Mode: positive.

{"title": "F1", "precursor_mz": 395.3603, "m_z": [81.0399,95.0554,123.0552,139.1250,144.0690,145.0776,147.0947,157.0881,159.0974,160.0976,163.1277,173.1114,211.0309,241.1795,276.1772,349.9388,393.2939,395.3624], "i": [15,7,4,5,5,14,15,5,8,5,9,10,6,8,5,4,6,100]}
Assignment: Small ions: 160.0976 C7H14NO3+. RT 414 s.

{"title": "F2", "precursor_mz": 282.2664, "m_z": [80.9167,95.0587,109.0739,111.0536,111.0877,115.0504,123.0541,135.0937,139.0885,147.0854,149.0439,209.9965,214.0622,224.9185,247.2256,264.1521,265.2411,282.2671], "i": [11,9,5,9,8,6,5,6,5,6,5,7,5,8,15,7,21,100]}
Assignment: No confident match or formula. RT 422 s.

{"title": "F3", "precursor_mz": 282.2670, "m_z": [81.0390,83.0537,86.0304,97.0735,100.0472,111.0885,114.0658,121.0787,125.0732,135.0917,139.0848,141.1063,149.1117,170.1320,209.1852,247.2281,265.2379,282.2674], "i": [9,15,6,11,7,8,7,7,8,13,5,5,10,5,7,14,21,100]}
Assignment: Precursor loses NH3 to 265.2379, H2O + NH3 to 247.2281. RT 423 s.

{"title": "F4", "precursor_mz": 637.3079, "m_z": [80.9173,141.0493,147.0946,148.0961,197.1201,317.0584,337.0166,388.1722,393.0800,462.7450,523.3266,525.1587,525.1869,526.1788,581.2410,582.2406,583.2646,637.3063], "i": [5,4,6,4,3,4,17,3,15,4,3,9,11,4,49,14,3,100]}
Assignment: Precursor loses C4H8 to 581.2410. Small ions: 148.0961 C6H14NO3+. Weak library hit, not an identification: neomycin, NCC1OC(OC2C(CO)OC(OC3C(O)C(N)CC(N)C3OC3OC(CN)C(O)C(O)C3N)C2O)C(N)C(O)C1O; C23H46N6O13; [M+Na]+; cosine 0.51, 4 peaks. RT 435 s.

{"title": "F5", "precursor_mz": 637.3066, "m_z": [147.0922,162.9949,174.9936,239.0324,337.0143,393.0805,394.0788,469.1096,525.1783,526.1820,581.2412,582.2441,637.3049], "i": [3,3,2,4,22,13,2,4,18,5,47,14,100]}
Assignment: Precursor loses C4H8 to 581.2412. Small ions: 147.0922 C9H11N2+. RT 436 s.

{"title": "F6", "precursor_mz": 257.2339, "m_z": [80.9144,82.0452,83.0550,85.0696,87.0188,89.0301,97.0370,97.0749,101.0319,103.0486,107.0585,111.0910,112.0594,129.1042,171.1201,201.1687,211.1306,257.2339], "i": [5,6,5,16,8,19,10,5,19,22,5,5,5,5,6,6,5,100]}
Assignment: Small ions: 111.0910 C6H11N2+. RT 444 s.

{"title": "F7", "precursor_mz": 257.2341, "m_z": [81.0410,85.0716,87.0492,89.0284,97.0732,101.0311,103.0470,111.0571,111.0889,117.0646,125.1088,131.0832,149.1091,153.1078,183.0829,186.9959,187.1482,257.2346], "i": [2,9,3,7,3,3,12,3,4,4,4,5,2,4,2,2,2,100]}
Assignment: Not annotated. RT 445 s.

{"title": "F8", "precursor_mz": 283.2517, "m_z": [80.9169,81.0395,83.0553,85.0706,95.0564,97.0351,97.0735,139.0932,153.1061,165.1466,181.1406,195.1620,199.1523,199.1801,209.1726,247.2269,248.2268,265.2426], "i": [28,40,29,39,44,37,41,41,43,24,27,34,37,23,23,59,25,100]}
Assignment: Unknown. RT 452 s.

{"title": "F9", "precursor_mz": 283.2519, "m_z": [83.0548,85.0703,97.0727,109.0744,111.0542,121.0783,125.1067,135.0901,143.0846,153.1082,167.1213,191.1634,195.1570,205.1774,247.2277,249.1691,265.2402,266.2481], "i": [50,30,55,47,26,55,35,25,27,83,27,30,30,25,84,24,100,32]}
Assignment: Precursor loses H2O to 265.2402. RT 453 s.

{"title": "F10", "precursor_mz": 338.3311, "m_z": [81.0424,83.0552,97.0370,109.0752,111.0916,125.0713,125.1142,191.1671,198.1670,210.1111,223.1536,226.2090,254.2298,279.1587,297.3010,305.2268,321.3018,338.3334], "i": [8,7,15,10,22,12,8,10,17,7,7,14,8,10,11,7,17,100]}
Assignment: Precursor loses NH3 to 321.3018. Small ions: 125.0713 C6H9N2O+, 111.0916 C6H11N2+, 109.0752 C6H9N2+. RT 454 s.

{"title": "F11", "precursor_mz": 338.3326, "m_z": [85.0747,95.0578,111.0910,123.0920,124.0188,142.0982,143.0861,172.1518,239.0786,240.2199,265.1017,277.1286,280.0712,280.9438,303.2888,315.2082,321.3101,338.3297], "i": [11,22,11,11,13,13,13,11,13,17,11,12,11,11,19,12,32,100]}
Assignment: Small ions: 123.0920 C7H11N2+, 111.0910 C6H11N2+. RT 455 s.

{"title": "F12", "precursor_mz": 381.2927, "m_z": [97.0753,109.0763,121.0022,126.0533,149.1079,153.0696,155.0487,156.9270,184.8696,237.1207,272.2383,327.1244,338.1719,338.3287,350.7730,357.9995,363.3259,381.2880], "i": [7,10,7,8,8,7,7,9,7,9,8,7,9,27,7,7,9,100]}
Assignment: Small ions: 109.0763 C6H9N2+, 97.0753 C5H9N2+. RT 458 s.

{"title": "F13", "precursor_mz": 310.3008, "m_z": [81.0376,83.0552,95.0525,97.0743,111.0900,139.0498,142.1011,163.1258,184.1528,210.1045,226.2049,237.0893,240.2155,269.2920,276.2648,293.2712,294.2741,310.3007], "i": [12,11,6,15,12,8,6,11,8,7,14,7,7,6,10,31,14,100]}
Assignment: No confident match or formula. RT 459 s.

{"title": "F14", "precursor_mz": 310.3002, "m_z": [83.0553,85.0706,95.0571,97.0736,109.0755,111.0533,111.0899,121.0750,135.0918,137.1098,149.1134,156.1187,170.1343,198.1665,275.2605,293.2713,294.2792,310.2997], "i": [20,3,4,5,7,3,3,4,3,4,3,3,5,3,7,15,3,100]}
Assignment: Precursor loses NH3 to 293.2713, H2O + NH3 to 275.2605. Small ions: 109.0755 C6H9N2+. RT 461 s.

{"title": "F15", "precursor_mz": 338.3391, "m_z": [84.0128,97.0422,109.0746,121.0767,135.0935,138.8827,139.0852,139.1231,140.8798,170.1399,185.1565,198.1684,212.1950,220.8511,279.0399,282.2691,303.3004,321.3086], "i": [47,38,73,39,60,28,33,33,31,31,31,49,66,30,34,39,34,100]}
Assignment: Precursor loses H2O + NH3 to 303.3004. RT 463 s.

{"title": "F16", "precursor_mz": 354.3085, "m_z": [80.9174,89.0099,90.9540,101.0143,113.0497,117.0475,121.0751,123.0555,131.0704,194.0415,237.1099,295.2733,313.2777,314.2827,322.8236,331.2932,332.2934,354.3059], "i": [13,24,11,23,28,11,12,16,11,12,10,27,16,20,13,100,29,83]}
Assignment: Small ions: 131.0704 C6H11O3+, 123.0555 C6H7N2O+. RT 467 s.

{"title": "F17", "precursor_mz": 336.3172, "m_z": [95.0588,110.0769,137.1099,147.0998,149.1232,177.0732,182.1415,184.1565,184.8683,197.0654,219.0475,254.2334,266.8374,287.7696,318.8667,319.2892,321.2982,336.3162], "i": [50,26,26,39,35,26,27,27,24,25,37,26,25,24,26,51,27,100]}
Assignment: Precursor loses NH3 to 319.2892. RT 468 s.

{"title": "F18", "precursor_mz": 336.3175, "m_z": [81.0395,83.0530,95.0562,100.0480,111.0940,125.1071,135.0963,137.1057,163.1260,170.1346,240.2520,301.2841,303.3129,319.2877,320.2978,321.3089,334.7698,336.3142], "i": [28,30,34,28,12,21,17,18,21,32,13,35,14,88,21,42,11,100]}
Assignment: Small ions: 125.1071 C7H13N2+. RT 469 s.

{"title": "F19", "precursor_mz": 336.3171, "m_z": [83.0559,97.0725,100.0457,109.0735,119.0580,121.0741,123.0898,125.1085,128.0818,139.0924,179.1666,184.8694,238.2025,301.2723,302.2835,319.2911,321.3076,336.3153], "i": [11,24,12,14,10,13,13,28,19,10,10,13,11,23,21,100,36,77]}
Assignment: Small ions: 128.0818 C5H10N3O+. RT 470 s.

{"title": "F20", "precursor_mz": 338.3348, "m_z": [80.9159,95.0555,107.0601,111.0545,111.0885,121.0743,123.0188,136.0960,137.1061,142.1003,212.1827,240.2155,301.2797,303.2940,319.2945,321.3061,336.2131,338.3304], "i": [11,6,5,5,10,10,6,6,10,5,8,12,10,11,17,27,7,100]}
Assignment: Precursor loses NH3 to 321.3061. Small ions: 136.0960 C5H14NO3+, 123.0188 C5H3N2O2+, 111.0545 C5H7N2O+, 107.0601 C6H7N2+. RT 472 s.

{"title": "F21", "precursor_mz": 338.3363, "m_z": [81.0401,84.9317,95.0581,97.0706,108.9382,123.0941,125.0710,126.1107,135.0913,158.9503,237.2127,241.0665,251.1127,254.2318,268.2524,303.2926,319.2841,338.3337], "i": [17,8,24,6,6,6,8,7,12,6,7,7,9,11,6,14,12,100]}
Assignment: Small ions: 135.0913 C8H11N2+, 125.0710 C6H9N2O+. RT 476 s.

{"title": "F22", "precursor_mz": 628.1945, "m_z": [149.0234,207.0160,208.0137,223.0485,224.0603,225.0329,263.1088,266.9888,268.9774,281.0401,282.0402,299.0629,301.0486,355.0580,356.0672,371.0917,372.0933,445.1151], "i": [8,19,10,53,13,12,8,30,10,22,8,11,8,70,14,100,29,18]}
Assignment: Candidate ion formulas, none certain: C30H36ClNNaO10+ (score 0.09, explains 100%). RT 478 s.

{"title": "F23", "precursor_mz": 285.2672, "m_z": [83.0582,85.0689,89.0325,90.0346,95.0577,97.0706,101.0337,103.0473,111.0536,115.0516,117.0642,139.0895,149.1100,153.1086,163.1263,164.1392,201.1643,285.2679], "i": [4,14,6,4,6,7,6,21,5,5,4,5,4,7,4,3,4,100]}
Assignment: No confident match or formula. RT 480 s.

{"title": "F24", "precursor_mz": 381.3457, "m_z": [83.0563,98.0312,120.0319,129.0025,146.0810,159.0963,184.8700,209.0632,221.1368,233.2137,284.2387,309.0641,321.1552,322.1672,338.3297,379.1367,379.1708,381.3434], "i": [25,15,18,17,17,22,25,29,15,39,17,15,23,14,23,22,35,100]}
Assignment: Small ions: 146.0810 C6H12NO3+. RT 481 s.

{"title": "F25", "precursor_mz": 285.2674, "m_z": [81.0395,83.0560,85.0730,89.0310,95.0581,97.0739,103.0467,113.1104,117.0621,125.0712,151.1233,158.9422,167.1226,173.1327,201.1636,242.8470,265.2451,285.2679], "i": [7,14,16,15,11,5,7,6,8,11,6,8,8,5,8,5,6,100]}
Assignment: No confident match or formula. RT 481 s.

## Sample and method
Acquired on: maXis
Run details: run type: blank
Title: 20200205 FecalKit LCMS Evaluation
